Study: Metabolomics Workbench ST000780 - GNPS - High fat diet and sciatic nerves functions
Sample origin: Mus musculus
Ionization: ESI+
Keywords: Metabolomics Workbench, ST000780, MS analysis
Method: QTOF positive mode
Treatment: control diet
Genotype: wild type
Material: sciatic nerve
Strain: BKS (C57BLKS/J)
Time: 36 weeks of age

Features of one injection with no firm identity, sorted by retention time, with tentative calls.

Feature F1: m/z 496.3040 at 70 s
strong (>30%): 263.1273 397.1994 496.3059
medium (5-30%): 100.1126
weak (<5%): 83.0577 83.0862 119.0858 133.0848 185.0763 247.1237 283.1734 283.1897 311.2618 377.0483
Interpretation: Low-mass fragments fit 119.0858 C9H11+, 100.1126 C6H14N+, 83.0862 C6H11+. Formula: undetermined. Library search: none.

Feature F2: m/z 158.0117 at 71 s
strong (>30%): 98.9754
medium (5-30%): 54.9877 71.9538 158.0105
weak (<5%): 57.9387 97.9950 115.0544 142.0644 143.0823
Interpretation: Likely inorganic or metal-containing ion. (p = 0.80)

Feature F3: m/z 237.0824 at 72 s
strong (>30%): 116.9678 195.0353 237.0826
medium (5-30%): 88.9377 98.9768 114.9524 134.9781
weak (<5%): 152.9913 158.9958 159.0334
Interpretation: Likely calcium adduct ion: CaC8H21O3S+. (p = 0.93)

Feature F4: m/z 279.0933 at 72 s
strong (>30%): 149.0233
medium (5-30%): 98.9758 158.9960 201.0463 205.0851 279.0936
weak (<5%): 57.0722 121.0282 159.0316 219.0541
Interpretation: Ion formula C18H16OP+; adduct and structure open. Much of the strong signal is not assigned to this ion.

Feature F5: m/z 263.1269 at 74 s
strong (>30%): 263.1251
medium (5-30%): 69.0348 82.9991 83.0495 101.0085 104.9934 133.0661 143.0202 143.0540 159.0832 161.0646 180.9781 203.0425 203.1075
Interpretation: Neutral losses: C2H4O2 to 203.1075. Formula: undetermined. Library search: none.

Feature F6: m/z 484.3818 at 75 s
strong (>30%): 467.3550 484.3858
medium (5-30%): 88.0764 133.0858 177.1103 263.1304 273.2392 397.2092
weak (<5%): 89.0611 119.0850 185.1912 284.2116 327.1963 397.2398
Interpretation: Best ion formula, uncertain: C24H54NO8+. A better scan would help confirm this.

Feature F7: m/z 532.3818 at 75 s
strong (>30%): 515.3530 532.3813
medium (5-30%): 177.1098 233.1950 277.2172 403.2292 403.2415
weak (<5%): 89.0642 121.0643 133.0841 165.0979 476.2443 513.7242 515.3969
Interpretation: Best ion formula, uncertain: C28H54NO8+. A better scan would help confirm this.

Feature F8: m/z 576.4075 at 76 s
strong (>30%): 559.3862 [C30H55O9+ (NH3 lost)] 576.4074 [precursor]
medium (5-30%): 133.0853 [C6H13O3+] 177.1093 277.2313 387.2873 413.2933 559.3040 559.3274
weak (<5%): 209.1189 [C12H17O3+] 233.1877 277.2019 [C14H29O5+] 277.2168 [C18H29O2+] 479.3957 [C26H55O7+ (C4H3NO2 lost)]
Interpretation: Likely Anapoe-X-114, CC(C)(C)CC(C)(C)c1ccc(OCCOCCOCCOCCOCCOCCOCCOCCO)cc1 (C30H54O9, [M+NH4]+). A better scan would help confirm this. (p = 0.70).
Candidates for C30H54O9 [M+NH4]+, with the chance of each: Anapoe-X-114, CC(C)(C)CC(C)(C)c1ccc(OCCOCCOCCOCCOCCOCCOCCOCCO)cc1 0.70; CCCCCCCCc1ccc(OCCOCCOCCOCCOCCOCCOCCOCCO)cc1 0.03; other 0.27

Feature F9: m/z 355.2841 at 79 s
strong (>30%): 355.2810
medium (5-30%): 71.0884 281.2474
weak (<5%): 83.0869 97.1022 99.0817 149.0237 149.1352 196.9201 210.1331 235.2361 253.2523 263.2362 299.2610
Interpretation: Low-mass fragments fit 97.1022 C7H13+. Tentative formulas, best first: C21H39O4+ (37% of fragment height). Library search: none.

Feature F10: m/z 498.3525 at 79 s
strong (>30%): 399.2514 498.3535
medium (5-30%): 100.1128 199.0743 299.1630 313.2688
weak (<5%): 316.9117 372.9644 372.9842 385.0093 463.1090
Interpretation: Low-mass fragments fit 100.1128 C6H14N+. Tentative formulas, best first: C24H53NO7P+ (62% of fragment height). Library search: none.

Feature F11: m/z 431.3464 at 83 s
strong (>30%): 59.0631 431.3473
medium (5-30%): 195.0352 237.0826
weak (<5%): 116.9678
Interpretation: Ion formula C23H47N2O5+; adduct and structure open. Another ion of the same compound would help confirm this. Much of the strong signal is not assigned to this ion.

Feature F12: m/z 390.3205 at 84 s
strong (>30%): 355.2845 [C21H39O4+ (H2O + NH3 lost)]
medium (5-30%): 281.2467 [C18H33O2+ (C3H11NO3 lost)] 373.2957 [C21H41O5+ (NH3 lost)] 390.3189 [precursor]
weak (<5%): 245.2261 253.2529 263.2363 299.2577
Interpretation: C21H44NO5+; most likely C21H40O5 as [M+NH4]+. No structure assigned. (p = 0.99)

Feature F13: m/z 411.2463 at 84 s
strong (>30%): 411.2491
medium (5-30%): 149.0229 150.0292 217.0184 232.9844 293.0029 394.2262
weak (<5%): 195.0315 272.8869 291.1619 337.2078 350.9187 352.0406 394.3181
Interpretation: Low-mass fragments fit 150.0292 C6H4N3O2+. Formula: undetermined. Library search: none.

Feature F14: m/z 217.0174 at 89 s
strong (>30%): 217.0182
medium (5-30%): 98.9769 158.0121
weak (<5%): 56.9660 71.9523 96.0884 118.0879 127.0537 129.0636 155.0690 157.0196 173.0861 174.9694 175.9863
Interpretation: Likely iron adduct ion: FeC10H11NO+. (p = 0.55)

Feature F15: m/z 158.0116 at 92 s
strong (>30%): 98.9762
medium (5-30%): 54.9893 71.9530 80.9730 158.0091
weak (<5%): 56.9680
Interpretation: Likely inorganic or metal-containing ion. (p = 0.80)

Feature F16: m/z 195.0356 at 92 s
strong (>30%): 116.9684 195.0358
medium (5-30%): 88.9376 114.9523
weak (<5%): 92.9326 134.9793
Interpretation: Likely inorganic or metal-containing ion. (p = 0.80)

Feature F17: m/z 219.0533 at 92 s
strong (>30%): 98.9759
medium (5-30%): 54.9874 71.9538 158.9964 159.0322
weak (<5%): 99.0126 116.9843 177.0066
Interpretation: Likely metal adduct ion. (p = 0.60)

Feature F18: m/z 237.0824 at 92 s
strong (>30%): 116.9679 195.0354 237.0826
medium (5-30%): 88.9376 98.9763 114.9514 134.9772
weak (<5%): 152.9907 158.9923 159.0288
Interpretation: Likely calcium adduct ion: CaC8H21O3S+. (p = 0.93)

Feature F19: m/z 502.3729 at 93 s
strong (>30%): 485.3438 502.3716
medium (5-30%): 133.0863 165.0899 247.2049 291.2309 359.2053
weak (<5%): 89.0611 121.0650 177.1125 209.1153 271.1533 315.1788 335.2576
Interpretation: C27H52NO7+; most likely C27H48O7 as [M+NH4]+. No structure assigned.

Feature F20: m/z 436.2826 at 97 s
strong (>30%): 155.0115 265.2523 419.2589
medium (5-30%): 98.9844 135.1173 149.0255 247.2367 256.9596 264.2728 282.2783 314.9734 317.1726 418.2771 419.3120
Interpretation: Neutral losses: NH3 to 419.2589. Low-mass fragments fit 135.1173 C10H15+. Tentative formulas, best first: C21H43NO6P+ (54% of fragment height). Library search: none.

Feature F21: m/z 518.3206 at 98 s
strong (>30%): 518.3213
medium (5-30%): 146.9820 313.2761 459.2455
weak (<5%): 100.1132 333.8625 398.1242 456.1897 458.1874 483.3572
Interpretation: Ion formula C24H50NNaO7P+; adduct and structure open. Another ion of the same compound would help confirm this.

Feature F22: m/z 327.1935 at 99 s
strong (>30%): 119.0856 [C9H11+]
medium (5-30%): 103.0395 [C4H7O3+] 207.1011 [C12H15O3+ (C9H12 lost)] 220.1191
weak (<5%): 91.0551 [C7H7+] 117.0701 133.0638 146.9162 153.0684 215.0246 228.0915 235.1460 235.1559 253.1521
Interpretation: Best ion formula, uncertain: C21H27O3+. (p = 0.68)

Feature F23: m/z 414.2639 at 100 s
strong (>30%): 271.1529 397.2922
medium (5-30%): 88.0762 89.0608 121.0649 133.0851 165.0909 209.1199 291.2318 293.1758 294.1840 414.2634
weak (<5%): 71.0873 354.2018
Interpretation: Low-mass fragments fit 89.0608 C4H9O2+, 88.0762 C4H10NO+. Formula: undetermined. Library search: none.

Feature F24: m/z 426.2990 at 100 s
strong (>30%): 100.1125 [C6H14N+] 426.2997 [precursor]
medium (5-30%): 59.0636 83.0884 103.0389 [C4H7O3+] 119.0863 [C9H11+] 327.1973 [C21H27O3+ (C6H13N lost)] 367.1941 367.2108
weak (<5%): 101.0474 207.1029 [C12H15O3+] 235.1352
Interpretation: Best ion formula, uncertain: C27H40NO3+. (p = 0.85)

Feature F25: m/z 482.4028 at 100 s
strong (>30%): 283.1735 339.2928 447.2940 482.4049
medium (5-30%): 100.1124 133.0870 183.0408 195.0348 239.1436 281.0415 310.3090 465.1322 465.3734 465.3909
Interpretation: Best ion formula, uncertain: C25H56NO7+. This spectrum alone may not be enough to confirm it.

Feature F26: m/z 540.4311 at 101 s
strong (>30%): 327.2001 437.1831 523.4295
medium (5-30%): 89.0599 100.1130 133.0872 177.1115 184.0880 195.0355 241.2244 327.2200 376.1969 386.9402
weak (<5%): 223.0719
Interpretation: Low-mass fragments fit 100.1130 C6H14N+, 89.0599 C4H9O2+. Formula: undetermined. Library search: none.

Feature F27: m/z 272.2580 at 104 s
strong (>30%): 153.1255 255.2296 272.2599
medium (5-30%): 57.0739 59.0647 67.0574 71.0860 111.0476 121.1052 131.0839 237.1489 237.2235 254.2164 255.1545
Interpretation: Ion formula C16H34NO2+; adduct and structure open. A better scan would help confirm this.

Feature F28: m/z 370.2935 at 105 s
strong (>30%): 227.1271 [C12H19O4+ (C9H21N lost)] 370.2928 [precursor]
medium (5-30%): 121.0657 [C8H9O+] 165.0887 247.2075 353.2678 [C21H37O4+ (NH3 lost)]
weak (<5%): 71.0841 71.0916 93.0702 133.0811 139.0739 209.1213 310.2960 329.2244
Interpretation: C21H40NO4+; most likely C21H36O4 as [M+NH4]+. No structure assigned. A better scan would help confirm this. (p = 0.89).
Candidates for C21H36O4 [M+NH4]+, with the chance of each: CCCCCCC(C)(C)c1ccc(OCCOCCOCCO)cc1 0.24; other 0.76

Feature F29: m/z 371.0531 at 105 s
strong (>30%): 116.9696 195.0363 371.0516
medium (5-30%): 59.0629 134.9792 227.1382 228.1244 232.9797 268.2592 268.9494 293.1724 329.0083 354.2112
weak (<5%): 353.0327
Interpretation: Likely metal adduct ion. A better scan would help confirm this. (p = 0.68)
